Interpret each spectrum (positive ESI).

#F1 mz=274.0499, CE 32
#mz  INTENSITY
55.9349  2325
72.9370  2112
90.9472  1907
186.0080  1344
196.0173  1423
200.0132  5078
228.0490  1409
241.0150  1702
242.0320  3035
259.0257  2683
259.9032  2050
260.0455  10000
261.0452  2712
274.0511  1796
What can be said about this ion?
Likely iron adduct ion: FeC10H18O5+. (p = 0.84). RT 546 s.

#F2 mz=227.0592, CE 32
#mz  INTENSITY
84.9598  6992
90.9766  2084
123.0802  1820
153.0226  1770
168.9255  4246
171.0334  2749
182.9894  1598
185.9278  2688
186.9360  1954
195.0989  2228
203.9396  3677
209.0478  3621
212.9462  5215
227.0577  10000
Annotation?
Neutral losses: H2O to 209.0478. Fragments with one fitting formula: 123.0802 C8H11O+. The spectrum may be mixed. RT 547 s.

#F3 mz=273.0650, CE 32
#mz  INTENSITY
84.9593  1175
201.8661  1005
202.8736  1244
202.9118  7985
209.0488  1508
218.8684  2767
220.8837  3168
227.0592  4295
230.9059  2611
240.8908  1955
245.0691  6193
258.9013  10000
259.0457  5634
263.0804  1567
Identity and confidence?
Neutral losses: CO to 245.0691, CH2O2 to 227.0592. The spectrum may be mixed. RT 547 s.

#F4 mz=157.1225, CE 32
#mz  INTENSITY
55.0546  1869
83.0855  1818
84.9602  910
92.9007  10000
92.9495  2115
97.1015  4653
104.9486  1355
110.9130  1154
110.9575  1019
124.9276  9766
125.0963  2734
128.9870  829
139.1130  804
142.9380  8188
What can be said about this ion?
Ion C9H17O2+, likely [M+H]+ of C9H16O2; structure open. Some main peaks are unassigned, so the spectrum may be mixed. The spectrum may be mixed. RT 547 s.

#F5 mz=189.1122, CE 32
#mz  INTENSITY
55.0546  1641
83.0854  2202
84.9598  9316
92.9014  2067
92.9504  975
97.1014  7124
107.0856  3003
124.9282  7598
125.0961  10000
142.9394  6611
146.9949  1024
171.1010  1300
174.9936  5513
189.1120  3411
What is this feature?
Ion C9H17O4+, likely [M+H]+ of C9H16O4; structure open. Some main peaks are unassigned, so the spectrum may be mixed. The spectrum may be mixed. RT 547 s.

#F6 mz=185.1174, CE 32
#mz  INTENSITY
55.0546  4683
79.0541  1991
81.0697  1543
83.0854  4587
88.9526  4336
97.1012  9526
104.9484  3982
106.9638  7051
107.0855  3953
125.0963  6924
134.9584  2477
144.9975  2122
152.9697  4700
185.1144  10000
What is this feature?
Neutral losses: C2H4O2 to 125.0963. Fragments with one fitting formula: 125.0963 C8H13O+, 107.0855 C8H11+, 97.1012 C7H13+, 83.0854 C6H11+, 81.0697 C6H9+, 79.0541 C6H7+, 55.0546 C4H7+. The spectrum may be mixed. RT 547 s.

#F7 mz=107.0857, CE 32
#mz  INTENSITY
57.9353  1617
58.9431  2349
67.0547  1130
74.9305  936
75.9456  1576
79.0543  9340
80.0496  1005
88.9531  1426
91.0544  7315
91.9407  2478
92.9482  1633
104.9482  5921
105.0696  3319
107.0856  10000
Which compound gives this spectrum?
Composition C8H11+; not identified further. May be an in-source fragment. The spectrum may be mixed. RT 547 s.

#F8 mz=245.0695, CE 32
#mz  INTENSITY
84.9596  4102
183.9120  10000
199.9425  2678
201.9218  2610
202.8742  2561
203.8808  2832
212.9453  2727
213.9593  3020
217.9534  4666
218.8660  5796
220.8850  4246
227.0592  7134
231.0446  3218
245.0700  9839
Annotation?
Neutral losses: H2O to 227.0592. The spectrum may be mixed. RT 548 s.

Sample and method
Organism: Homo sapiens
MS platform: Thermo Q Exactive HF-X Orbitrap
Sample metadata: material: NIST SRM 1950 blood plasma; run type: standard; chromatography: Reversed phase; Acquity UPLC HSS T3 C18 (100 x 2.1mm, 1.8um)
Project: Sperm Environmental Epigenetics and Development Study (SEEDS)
